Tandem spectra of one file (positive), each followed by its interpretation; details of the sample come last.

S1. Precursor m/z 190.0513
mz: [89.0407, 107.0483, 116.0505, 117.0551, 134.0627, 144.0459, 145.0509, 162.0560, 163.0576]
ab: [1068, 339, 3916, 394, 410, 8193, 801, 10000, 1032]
ann: [null, null, "C8H6N+ loss of C2H2O3", null, null, "C9H6NO+ loss of CH2O2", null, "C9H8NO2+ loss of CO", null]
ID: Likely Kynurenic acid, O=C(O)c1cc(=O)c2ccccc2[nH]1 (C10H7NO3, [M+H]+). Class: Quinolines and derivatives. Observed at 1.3 min.
Candidates for C10H7NO3 [M+H]+, with the chance of each: Kynurenic acid, O=C(O)c1cc(=O)c2ccccc2[nH]1 (0.79); 8-hydroxy-2-quinolinecarboxylic acid, O=C(O)c1ccc2cccc(O)c2n1 (0.05); other (0.16)

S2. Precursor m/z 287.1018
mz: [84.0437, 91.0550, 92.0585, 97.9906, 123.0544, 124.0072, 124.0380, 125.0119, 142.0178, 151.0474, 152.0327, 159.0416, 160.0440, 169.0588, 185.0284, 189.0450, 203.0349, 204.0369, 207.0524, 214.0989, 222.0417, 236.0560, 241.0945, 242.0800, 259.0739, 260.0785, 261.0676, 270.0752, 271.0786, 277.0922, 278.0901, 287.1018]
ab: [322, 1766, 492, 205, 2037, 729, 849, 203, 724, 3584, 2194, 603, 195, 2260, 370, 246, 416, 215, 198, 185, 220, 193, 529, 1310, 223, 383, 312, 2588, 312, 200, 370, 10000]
ann: [null, "C7H7+ benzyl/tropylium", null, null, "C4H8N2NaO+", null, "C4H7NNaO2+", null, null, null, "C5H7NNaO3+", null, null, "C5H10N2NaO3+", null, null, "C11H7O4+ loss of C2H9N2Na", null, null, null, null, null, "C12H14N2NaO2+ loss of CH2O2", "C12H13NNaO3+ loss of CH3NO", null, "C11H13N2NaO4+•", null, "C13H13NNaO4+ loss of NH3", null, null, null, "precursor"]
ID: C13H16N2O4, seen as [M+Na]+; assigned to Phenylacetylglutamine, NC(=O)CCC(NC(=O)Cc1ccccc1)C(=O)O. Observed at 2.0 min.
Candidates for C13H16N2O4 [M+Na]+, with the chance of each: Phenylacetylglutamine, NC(=O)CCC(NC(=O)Cc1ccccc1)C(=O)O (0.95); other (0.05)

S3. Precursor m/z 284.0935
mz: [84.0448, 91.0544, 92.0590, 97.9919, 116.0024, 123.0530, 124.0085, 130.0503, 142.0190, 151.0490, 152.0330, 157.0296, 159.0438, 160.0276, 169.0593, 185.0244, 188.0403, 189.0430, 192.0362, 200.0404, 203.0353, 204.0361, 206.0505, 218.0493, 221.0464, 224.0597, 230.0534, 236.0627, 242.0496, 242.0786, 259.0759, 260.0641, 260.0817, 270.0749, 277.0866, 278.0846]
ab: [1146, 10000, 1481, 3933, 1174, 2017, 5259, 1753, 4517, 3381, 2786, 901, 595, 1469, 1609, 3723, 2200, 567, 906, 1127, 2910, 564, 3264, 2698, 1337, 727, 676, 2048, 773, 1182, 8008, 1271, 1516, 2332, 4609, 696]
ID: By mass alone: 130.0503 C5H8NO3+, 91.0544 C7H7+, 84.0448 C4H6NO+. Observed at 2.0 min.

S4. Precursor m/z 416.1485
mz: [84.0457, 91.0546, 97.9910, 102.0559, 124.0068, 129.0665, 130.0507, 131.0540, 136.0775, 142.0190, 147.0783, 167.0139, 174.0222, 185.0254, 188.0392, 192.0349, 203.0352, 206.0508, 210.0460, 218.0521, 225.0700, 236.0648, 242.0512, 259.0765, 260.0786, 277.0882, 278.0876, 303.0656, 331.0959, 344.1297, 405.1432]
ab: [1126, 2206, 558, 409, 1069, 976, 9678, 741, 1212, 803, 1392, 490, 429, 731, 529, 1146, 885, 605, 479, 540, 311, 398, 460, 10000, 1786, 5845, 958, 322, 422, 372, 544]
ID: By mass alone: 136.0775 C8H10NO+, 130.0507 C5H8NO3+, 91.0546 C7H7+, 84.0457 C4H6NO+. Observed at 2.0 min.

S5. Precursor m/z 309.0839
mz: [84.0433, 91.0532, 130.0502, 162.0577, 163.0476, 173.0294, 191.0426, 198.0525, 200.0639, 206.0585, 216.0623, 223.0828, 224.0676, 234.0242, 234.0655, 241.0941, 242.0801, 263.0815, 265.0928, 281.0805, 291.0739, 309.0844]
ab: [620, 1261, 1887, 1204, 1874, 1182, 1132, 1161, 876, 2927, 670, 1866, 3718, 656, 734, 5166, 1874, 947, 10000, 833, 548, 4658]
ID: Candidate ion formulas, none certain: C12H13N4O6+ (score 0.39, explains 77%). Mass differences fit CO2 to 265.0928, C3H2O3 to 223.0828. By mass alone: 130.0502 C5H8NO3+. Observed at 2.1 min.

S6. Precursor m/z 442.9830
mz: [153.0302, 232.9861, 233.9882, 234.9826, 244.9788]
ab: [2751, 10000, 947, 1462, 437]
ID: Reads as inorganic or metal-containing ion. Observed at 2.2 min.

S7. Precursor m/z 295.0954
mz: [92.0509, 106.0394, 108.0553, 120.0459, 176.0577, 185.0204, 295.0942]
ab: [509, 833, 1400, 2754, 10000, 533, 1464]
ann: ["C6H6N+", "C5H4N3+", "C5H6N3+", "C7H6NO+", "C7H6N5O+", null, "precursor"]
ID: The ion is C14H11N6O2+. Observed at 2.5 min.
Candidates for C14H12N6O3 [M+H-H2O]+, with the chance of each: Pteroic acid, Nc1nc(O)c2nc(CNc3ccc(C(=O)O)cc3)cnc2n1 (0.30); other (0.70)

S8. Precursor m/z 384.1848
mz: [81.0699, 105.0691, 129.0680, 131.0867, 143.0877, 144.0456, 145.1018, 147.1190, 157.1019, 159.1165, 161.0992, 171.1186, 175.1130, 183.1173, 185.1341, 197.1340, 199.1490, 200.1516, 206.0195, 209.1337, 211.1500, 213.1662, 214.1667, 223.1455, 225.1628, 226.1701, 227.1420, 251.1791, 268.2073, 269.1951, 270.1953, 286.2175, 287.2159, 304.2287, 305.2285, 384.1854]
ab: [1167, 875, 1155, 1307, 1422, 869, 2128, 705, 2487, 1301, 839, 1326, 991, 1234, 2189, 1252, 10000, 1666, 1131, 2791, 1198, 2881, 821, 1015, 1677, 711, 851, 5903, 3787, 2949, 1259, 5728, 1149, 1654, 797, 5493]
ann: ["C6H9+", null, null, "C10H11+", null, "C9H6NO+", "C11H13+", null, "C12H13+", null, "C8H17OS+", "C13H15+", "C12H15O+", "C14H15+", "C14H17+", "C15H17+", "C15H19+", null, null, "C16H17+", "C16H19+", "C16H21+", null, null, null, null, null, null, null, "C16H29OS+", null, "C19H28NO+ loss of H2O4S", null, "C19H30NO2+ loss of SO3", null, "precursor"]
ID: Ion C19H30NO5S+, likely [M+H]+ of C19H29NO5S; structure open. Observed at 2.7 min.

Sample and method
Species: Homo sapiens
Instrument: maXis
Sample: method: C18 RP-UHPLC, positive, Bruker maXis Impact; material: urine; clinical group: pregnant; treatment: after probiotic supplement
Title: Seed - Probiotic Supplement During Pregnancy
